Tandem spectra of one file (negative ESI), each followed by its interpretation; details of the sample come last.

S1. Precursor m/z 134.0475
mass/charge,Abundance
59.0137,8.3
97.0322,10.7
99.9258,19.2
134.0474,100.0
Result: Composition C5H4N5-; not identified further. Retention time: 7.1 min. Energy setting: 40.

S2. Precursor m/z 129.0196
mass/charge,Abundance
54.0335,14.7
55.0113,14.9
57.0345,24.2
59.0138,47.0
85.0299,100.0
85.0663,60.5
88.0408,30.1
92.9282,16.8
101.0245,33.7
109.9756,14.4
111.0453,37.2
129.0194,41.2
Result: Ion C5H5O4-, likely [M-H]- of C5H6O4; structure open. A better scan would help confirm this. The spectrum may be mixed. Retention time: 7.2 min. Energy setting: 40.
Fragment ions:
- 129.0194 precursor
- 101.0245 C4H5O3-
- 85.0299 C4H5O2-
- 59.0138 C2H3O2-
- 57.0345 C3H5O-
Chance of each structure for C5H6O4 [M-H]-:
- O=C1CCC(C(=O)O)O1 6%
- Itaconic acid, C=C(CC(=O)O)C(=O)O 5%
- none of these 89%

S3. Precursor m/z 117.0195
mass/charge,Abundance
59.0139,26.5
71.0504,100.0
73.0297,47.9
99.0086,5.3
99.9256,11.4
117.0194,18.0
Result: Composition C4H5O4-; not identified further. The spectrum may be mixed. Retention time: 6.3 min. Energy setting: 40.

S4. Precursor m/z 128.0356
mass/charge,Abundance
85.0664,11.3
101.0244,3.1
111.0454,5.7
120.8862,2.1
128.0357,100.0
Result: Composition C5H6NO3-; not identified further. Retention time: 6.5 min. Energy setting: 40.

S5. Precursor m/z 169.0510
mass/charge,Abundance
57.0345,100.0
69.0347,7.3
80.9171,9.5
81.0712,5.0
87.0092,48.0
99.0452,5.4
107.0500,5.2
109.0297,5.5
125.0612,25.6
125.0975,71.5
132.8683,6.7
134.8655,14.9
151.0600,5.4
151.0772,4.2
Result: Best ion formula, uncertain: C8H9O4-. The spectrum may be mixed. Retention time: 6.1 min. Energy setting: 40.
Fragment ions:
- 125.0612 C7H9O2-
- 109.0297 C6H5O2-
- 107.0500 C7H7O-
- 99.0452 C5H7O2-
- 87.0092 C3H3O3-
- 81.0712 C6H9-
- 69.0347 C4H5O-
- 57.0345 C3H5O-

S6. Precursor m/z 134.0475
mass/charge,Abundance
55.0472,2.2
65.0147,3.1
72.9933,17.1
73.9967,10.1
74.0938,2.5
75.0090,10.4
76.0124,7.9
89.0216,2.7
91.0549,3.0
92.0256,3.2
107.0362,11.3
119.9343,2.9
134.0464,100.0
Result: Composition C5H4N5-; not identified further. The spectrum may be mixed. Retention time: 6.2 min. Energy setting: 40.

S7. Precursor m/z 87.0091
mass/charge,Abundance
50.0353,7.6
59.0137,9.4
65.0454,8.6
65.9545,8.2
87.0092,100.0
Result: Ion C3H3O3-, likely [M-H]- of C3H4O3; structure open. Retention time: 6.7 min. Energy setting: 40.

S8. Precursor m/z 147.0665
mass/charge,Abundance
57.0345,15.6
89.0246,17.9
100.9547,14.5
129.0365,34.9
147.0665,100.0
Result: Composition C6H11O4-; not identified further. The spectrum may be mixed. Retention time: 7.2 min. Energy setting: 40.

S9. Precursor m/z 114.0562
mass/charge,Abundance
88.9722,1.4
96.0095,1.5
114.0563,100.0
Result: Composition C5H8NO2-; not identified further. A better scan would help confirm this. Retention time: 6.7 min. Energy setting: 40.

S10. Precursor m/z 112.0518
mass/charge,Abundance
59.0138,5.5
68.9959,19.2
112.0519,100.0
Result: Best ion formula, uncertain: C4H6N3O-. Retention time: 6.5 min. Energy setting: 40.

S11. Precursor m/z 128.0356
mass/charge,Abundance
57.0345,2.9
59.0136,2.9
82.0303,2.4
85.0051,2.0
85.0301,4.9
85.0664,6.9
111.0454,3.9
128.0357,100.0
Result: Composition C5H6NO3-; not identified further. Retention time: 6.7 min. Energy setting: 40.
Fragment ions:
- 128.0357 precursor
- 85.0301 C4H5O2-
- 82.0303 C4H4NO-
- 59.0136 C2H3O2-
- 57.0345 C3H5O-

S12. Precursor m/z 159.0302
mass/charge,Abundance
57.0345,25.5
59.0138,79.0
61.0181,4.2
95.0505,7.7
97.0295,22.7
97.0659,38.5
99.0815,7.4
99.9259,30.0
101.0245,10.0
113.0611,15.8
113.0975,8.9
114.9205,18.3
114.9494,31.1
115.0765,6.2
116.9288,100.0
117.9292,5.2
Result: Composition C6H7O5-; not identified further. Some main peaks are unassigned, so the spectrum may be mixed. The spectrum may be mixed. Retention time: 6.6 min. Energy setting: 40.

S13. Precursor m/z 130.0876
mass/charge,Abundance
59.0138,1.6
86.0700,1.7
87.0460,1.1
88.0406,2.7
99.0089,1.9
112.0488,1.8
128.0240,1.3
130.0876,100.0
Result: Composition C6H12NO2-; not identified further. Retention time: 6.6 min. Energy setting: 40.

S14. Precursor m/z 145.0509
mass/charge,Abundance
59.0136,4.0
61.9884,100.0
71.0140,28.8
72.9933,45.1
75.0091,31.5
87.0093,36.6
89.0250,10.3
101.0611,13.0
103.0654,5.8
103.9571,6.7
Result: Composition C6H9O4-; not identified further. Retention time: 6.1 min. Energy setting: 40.
Fragment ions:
- 101.0611 C5H9O2-
- 89.0250 C3H5O3-
- 87.0093 C3H3O3-
- 75.0091 C2H3O3-
- 72.9933 C2HO3-
- 71.0140 C3H3O2-
- 59.0136 C2H3O2-

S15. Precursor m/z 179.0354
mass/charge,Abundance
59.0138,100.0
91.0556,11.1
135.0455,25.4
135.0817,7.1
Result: Fragments with one fitting formula: 91.0556 C7H7-, 59.0138 C2H3O2-. The spectrum may be mixed. Retention time: 6.2 min. Energy setting: 40.

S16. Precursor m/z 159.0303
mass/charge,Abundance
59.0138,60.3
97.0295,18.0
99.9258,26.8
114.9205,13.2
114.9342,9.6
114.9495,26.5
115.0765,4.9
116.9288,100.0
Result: Composition C6H7O5-; not identified further. Some main peaks are unassigned, so the spectrum may be mixed. The spectrum may be mixed. Retention time: 6.8 min. Energy setting: 40.

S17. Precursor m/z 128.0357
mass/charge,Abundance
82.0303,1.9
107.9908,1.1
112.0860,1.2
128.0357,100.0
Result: Composition C5H6NO3-; not identified further. Retention time: 7.3 min. Energy setting: 40.

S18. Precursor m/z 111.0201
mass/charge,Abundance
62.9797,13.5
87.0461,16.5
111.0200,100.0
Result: Composition C4H3N2O2-; not identified further. A better scan would help confirm this. The spectrum may be mixed. Retention time: 7.2 min. Energy setting: 40.

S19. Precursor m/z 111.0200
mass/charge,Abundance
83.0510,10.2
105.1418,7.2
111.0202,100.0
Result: Composition C4H3N2O2-; not identified further. A better scan would help confirm this. Retention time: 6.3 min. Energy setting: 40.

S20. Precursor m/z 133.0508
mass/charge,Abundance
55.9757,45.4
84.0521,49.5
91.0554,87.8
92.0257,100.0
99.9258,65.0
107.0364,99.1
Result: Best ion formula, uncertain: C5H9O4-. A better scan would help confirm this. Some main peaks are unassigned, so the spectrum may be mixed. The spectrum may be mixed. Retention time: 6.7 min. Energy setting: 40.

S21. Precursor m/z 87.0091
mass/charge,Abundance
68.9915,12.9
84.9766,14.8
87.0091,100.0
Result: Best ion formula, uncertain: C3H3O3-. A better scan would help confirm this. Retention time: 6.9 min. Energy setting: 40.

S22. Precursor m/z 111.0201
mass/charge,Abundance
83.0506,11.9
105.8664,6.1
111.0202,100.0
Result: Composition C4H3N2O2-; not identified further. A better scan would help confirm this. Retention time: 6.8 min. Energy setting: 40.

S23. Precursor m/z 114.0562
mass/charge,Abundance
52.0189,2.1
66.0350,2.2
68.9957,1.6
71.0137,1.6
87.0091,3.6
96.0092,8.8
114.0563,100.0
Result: Ion C5H8NO2-, likely [M-H]- of C5H9NO2; structure open. Retention time: 6.5 min. Energy setting: 40.

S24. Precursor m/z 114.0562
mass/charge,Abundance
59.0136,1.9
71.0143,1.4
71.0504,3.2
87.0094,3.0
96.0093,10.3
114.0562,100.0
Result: Ion C5H8NO2-, likely [M-H]- of C5H9NO2; structure open. Retention time: 6.3 min. Energy setting: 40.

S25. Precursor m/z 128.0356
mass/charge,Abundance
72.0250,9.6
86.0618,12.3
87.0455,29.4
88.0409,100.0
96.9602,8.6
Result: Composition C5H6NO3-; not identified further. A better scan would help confirm this. Retention time: 7.1 min. Energy setting: 40.

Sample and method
Source: Mus musculus
Instrument: Thermo Q Exactive Plus Orbitrap
Sample: material: bone marrow-derived macrophages; genotype: wild type; treatment: untreated; chromatography: HILIC; XBridge Amide (100 x 4.6mm, 3.5um)
Project: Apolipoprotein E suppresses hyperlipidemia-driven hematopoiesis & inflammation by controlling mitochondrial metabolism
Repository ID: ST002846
